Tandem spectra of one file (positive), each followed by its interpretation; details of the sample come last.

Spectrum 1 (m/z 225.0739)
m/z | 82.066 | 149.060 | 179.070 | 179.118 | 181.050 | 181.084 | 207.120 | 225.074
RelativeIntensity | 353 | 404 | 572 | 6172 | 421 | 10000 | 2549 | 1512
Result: Likely formula C9H14O5 ([M+Na]+, ion C9H14NaO5+). Confidence 0.86. Elutes at 1.6 min.
Structure candidates for C9H14O5 [M+Na]+, most likely first: 6% 3-oxononanedioic acid, O=C(O)CCCCCC(=O)CC(=O)O (in silico); 5% C=C1OC(=O)OC1(C)CC(OC)OC; 89% other

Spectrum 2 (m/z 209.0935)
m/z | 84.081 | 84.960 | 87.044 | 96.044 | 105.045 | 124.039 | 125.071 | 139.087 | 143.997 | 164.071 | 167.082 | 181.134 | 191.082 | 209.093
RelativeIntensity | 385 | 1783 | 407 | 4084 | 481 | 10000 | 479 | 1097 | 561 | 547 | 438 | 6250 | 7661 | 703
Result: Likely formula C10H12N2O3 ([M+H]+, ion C10H13N2O3+). Confidence 0.74. Elutes at 1.9 min.

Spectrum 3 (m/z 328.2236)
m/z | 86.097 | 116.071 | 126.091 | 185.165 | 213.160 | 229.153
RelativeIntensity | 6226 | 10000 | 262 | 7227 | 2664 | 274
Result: [M+H]+ of C16H29N3O4; a weak lead is Leu-Val-Pro, CC(C)CC(N)C(=O)NC(C(=O)N1CCCC1C(=O)O)C(C)C or something close to it. Confidence 0.52. Elutes at 1.7 min.
Structure candidates for C16H29N3O4 [M+H]+, most likely first: 10% Ile-Val-Pro, CCC(C)C(N)C(=O)NC(C(=O)N1CCCC1C(=O)O)C(C)C; 8% Val-Ile-Pro, CCC(C)C(NC(=O)C(N)C(C)C)C(=O)N1CCCC1C(=O)O; 6% Leu-Val-Pro, CC(C)CC(N)C(=O)NC(C(=O)N1CCCC1C(=O)O)C(C)C; 4% Val-Leu-Pro, CC(C)CC(NC(=O)C(N)C(C)C)C(=O)N1CCCC1C(=O)O; 72% other

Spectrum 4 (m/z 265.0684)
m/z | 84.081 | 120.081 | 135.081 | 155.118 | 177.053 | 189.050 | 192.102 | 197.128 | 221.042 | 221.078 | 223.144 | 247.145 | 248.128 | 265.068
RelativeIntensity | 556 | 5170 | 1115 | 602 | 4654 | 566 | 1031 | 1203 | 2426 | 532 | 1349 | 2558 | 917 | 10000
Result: Precursor loses CO2 to 221.078. By mass alone: 135.081 C9H11O+, 84.081 C5H10N+. Elutes at 1.6 min.

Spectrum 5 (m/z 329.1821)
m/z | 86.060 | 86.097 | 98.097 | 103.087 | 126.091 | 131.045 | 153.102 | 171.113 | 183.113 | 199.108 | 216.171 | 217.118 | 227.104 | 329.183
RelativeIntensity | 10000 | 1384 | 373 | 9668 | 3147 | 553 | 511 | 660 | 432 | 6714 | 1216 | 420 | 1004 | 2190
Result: Likely formula C14H24N4O5 ([M+H]+, ion C14H25N4O5+). Likely class: Carboxylic acids and derivatives. Confidence 0.79. Elutes at 1.5 min.

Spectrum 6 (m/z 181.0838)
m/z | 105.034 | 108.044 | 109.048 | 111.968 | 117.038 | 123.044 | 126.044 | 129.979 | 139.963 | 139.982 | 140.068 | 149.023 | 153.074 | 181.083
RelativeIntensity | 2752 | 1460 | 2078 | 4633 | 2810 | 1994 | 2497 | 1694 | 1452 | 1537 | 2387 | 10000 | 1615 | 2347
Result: Ion formula C8H14NaO3+; adduct and structure open. May be an in-source fragment. Some main peaks are unassigned, so the spectrum may be mixed. Elutes at 1.6 min.

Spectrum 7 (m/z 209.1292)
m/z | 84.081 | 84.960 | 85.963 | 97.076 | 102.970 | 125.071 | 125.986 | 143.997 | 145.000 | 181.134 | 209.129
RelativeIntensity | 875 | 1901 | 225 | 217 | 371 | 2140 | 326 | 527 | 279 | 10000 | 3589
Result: Tentative composition C11H17N2O2+. Another ion of the same compound would help confirm this. Confidence 0.65. Elutes at 1.8 min.

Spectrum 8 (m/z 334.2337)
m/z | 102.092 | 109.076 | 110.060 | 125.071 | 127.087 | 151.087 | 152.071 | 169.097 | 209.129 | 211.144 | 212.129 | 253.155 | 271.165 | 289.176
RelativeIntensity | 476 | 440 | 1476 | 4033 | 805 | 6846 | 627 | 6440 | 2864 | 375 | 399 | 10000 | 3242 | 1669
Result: Candidate ion formulas, none certain: C15H32N3O5+, score 0.14. Precursor loses C2H7N to 289.176. By mass alone: 127.087 C6H11N2O+, 125.071 C6H9N2O+, 110.060 C6H8NO+. Elutes at 1.1 min.

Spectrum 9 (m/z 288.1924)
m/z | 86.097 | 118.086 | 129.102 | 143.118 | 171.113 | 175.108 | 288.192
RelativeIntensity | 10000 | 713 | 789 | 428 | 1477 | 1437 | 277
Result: [M+H]+ of C13H25N3O4; a weak lead is Ile-Gly-Val, CCC(C)C(N)C(=O)NCC(=O)NC(C(=O)O)C(C)C or something close to it. Likely class: Polypeptides. Confidence 0.57. Elutes at 1.7 min.
Structure candidates for C13H25N3O4 [M+H]+, most likely first: 57% Ile-Gly-Val, CCC(C)C(N)C(=O)NCC(=O)NC(C(=O)O)C(C)C; 6% Leu-Gly-Val, CC(C)CC(N)C(=O)NCC(=O)NC(C(=O)O)C(C)C; 37% other

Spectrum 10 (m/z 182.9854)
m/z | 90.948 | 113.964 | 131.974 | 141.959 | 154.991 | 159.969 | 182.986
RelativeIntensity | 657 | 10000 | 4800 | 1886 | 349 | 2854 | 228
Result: Reads as inorganic or metal-containing ion. Confidence 0.80. Elutes at 1.1 min.

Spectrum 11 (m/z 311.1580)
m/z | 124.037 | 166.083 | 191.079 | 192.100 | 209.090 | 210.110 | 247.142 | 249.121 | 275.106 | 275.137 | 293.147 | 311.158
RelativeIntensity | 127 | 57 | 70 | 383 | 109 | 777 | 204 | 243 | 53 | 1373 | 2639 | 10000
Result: Tentative composition C13H24N2NaO5+. Confidence 0.57. Elutes at 0.8 min.

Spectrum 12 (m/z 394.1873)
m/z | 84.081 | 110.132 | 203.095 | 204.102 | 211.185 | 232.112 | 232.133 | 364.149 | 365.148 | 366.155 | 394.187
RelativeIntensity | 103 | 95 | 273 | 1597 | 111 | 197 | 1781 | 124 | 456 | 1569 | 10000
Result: Candidate ion formulas, none certain: C20H28NO7+, score 0.50. Precursor loses C2H4 to 366.155, C6H10O5 to 232.133. By mass alone: 84.081 C5H10N+. Elutes at 1.8 min.

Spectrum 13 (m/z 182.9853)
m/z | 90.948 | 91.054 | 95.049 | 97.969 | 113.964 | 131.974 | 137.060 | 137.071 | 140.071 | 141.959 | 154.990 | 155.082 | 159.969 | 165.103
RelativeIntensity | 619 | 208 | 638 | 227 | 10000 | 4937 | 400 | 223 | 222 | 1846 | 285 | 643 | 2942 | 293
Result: Reads as inorganic or metal-containing ion. Confidence 0.80. Elutes at 0.8 min.

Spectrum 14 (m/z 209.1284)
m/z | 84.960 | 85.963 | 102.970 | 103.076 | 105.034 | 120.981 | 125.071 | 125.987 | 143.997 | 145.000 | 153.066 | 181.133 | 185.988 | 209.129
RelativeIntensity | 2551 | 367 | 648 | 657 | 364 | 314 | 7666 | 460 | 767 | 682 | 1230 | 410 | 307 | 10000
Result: Tentative composition C11H17N2O2+. May be an in-source fragment. Confidence 0.61. Elutes at 1.3 min.

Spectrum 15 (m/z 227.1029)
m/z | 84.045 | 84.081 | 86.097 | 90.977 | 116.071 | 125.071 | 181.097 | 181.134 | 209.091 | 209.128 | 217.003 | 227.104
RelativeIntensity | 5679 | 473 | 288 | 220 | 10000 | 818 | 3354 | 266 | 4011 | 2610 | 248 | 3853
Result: [M+H]+ of C10H14N2O4; a weak lead is PyroGlu-Pro, O=C1CCC(C(=O)N2CCCC2C(=O)O)N1 or something close to it. Likely class: Carboxylic acids and derivatives. Confidence 0.52. Elutes at 0.7 min.
Structure candidates for C10H14N2O4 [M+H]+, most likely first: 52% PyroGlu-Pro, O=C1CCC(C(=O)N2CCCC2C(=O)O)N1; 5% CC1=NC(C(=O)N2CCCC2C(=O)O)CO1; 3% Cyclo(Pro-Glu), O=C(O)CCC1NC(=O)C2CCCN2C1=O; 40% other

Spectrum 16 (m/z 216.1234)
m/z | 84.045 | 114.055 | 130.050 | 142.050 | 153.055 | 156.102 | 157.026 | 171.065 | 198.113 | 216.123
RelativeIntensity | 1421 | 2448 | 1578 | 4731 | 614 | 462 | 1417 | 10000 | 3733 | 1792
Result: Likely formula C10H17NO4 ([M+H]+, ion C10H18NO4+). Confidence 0.88. Elutes at 1.0 min.

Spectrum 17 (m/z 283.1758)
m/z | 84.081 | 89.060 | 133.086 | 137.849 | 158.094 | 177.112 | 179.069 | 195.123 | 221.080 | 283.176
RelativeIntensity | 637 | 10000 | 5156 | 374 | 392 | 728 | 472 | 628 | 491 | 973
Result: Likely Hexaethylene glycol, OCCOCCOCCOCCOCCOCCO (C12H26O7, [M+H]+). Likely class: Organooxygen compounds. Confidence 0.82. Elutes at 1.6 min.
Structure candidates for C12H26O7 [M+H]+, most likely first: 82% Hexaethylene glycol, OCCOCCOCCOCCOCCOCCO; 18% other

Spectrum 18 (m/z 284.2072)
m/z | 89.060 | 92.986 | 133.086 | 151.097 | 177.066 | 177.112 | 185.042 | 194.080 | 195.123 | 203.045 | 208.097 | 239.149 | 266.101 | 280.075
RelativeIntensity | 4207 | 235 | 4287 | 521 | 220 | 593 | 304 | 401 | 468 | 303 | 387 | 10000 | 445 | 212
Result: Tentatively 3,6,9,12,15-Pentaoxaheptadecan-1-ol, CCOCCOCCOCCOCCOCCO (C12H26O6, [M+NH4]+). Likely class: Organooxygen compounds. Confidence 0.53. Elutes at 1.0 min.
Structure candidates for C12H26O6 [M+NH4]+, most likely first: 53% 3,6,9,12,15-Pentaoxaheptadecan-1-ol, CCOCCOCCOCCOCCOCCO; 47% other

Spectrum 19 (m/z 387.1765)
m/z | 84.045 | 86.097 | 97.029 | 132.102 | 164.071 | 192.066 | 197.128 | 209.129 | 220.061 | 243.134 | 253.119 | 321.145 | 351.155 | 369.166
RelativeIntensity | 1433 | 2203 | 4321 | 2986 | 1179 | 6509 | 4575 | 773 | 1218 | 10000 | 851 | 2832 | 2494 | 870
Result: Tentative composition C17H27N2O8+. Confidence 0.64. Elutes at 1.5 min.

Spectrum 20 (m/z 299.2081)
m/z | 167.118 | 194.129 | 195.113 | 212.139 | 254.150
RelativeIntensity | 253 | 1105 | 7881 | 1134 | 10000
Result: Tentative composition C14H27N4O3+. Confidence 0.70. Elutes at 0.7 min.

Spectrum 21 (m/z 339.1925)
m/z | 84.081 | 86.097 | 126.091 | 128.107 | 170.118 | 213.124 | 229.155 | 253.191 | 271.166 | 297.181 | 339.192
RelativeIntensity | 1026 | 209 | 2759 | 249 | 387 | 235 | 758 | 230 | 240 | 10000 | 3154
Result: Tentative composition C17H27N2O5+. Another ion of the same compound would help confirm this. Confidence 0.56. Elutes at 1.8 min.

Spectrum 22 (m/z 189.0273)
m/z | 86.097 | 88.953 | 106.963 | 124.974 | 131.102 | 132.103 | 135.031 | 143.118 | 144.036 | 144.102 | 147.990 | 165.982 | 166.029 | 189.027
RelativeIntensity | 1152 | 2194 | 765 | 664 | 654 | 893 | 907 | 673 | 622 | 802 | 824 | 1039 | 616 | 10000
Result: Ion formula C7H6N2NaO3+; adduct and structure open. Another ion of the same compound would help confirm this. Elutes at 0.9 min.

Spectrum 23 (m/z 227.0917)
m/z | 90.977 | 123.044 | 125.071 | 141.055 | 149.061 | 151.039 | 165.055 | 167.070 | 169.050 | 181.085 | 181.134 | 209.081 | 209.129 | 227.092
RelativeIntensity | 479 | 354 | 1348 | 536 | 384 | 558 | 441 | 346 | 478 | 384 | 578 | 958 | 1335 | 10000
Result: Likely formula C11H14O5 ([M+H]+, ion C11H15O5+). Confidence 0.85. Elutes at 1.7 min.

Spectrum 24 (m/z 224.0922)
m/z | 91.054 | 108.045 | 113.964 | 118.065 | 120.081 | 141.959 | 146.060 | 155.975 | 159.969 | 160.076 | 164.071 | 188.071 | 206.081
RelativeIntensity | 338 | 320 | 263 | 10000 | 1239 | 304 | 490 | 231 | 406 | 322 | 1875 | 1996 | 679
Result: Likely 2-acetamido-3-hydroxy-3-phenylpropanoic acid, CC(=O)NC(C(=O)O)C(O)c1ccccc1 (C11H13NO4, [M+H]+). Likely class: Carboxylic acids and derivatives. Confidence 0.74. Elutes at 1.0 min.
Structure candidates for C11H13NO4 [M+H]+, most likely first: 74% 2-acetamido-3-hydroxy-3-phenylpropanoic acid, CC(=O)NC(C(=O)O)C(O)c1ccccc1; 3% acetyl (2S)-2-amino-3-hydroxy-3-phenylpropanoate, CC(=O)OC(=O)C(N)C(O)c1ccccc1; 23% other

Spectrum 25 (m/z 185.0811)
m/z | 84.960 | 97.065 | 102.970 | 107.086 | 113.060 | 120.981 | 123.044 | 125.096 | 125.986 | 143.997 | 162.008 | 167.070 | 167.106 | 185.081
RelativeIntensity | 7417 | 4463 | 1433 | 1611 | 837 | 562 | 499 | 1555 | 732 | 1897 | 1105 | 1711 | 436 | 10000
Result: Tentative composition C9H13O4+. Elutes at 1.7 min.

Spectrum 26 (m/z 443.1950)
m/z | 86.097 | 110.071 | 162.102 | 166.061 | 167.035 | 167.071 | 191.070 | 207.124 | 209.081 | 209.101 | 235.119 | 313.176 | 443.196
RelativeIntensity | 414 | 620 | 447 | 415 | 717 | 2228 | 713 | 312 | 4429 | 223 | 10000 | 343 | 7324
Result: By mass alone: 167.071 C9H11O3+, 110.071 C5H8N3+. Elutes at 1.9 min.

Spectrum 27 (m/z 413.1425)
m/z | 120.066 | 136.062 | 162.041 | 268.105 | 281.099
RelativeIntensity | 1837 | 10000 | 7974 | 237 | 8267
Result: Likely N6-Threonylcarbamoyladenosine, CC(O)C(NC(=O)Nc1ncnc2c1ncn2C1OC(CO)C(O)C1O)C(=O)O (C15H20N6O8, [M+H]+). Confidence 0.76. Elutes at 1.7 min.
Structure candidates for C15H20N6O8 [M+H]+, most likely first: 76% N6-Threonylcarbamoyladenosine, CC(O)C(NC(=O)Nc1ncnc2c1ncn2C1OC(CO)C(O)C1O)C(=O)O; 24% other

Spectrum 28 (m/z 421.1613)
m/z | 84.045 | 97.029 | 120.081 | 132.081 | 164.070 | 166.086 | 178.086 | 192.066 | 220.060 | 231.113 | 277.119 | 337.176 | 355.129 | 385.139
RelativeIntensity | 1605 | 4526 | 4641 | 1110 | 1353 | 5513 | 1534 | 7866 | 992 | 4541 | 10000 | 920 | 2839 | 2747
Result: Tentative composition C20H25N2O8+. Confidence 0.54. Elutes at 1.8 min.

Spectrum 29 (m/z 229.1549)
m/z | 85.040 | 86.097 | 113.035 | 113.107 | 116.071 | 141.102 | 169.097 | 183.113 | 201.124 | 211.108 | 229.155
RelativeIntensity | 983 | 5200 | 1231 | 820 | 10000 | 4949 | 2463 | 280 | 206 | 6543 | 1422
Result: [M+H]+ of C11H20N2O3; a weak lead is 1-[(2S)-2-aminohexanoyl]pyrrolidine-2-carboxylic acid, CCCCC(N)C(=O)N1CCCC1C(=O)O or something close to it. Likely class: Carboxylic acids and derivatives. Confidence 0.50. Elutes at 1.3 min.

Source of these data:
Organism or sample type: Bacillus subtilis
Instrument: Q Exactive
Study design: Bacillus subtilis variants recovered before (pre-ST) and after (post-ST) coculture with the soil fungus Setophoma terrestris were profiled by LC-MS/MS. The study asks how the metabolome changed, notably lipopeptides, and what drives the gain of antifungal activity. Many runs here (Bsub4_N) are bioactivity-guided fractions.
Title: Bacillus-Fungus interaction IV
